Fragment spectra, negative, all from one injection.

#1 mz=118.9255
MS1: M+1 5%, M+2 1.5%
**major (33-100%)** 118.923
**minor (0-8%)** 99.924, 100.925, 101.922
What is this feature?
Reads as inorganic or metal-containing ion. Estimated probability 0.80. RT 340 s. CE 21.5.

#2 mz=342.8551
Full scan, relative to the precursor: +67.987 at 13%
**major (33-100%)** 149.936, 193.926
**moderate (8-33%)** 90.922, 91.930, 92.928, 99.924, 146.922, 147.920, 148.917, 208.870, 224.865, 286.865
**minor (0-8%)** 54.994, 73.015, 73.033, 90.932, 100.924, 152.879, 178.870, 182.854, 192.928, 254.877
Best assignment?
Reads as inorganic or metal-containing ion. Estimated probability 0.80. RT 340 s. CE 21.5.

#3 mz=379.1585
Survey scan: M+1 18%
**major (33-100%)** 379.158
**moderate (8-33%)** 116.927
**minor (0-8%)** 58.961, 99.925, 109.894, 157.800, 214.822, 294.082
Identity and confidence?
Best ion formula, uncertain: C23H24ClN2O-. RT 340 s. CE 21.5.

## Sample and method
Sample origin: Solanum lycopersicum
Mass spectrometer: Thermo Q Exactive Plus Orbitrap
Study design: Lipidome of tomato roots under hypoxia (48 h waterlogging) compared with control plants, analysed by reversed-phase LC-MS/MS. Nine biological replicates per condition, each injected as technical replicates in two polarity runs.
Strain: Moneymaker
Material: roots
Extract: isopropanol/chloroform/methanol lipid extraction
Method: C30 reversed phase, negative mode
Treatment: hypoxia (48 h waterlogging)
Data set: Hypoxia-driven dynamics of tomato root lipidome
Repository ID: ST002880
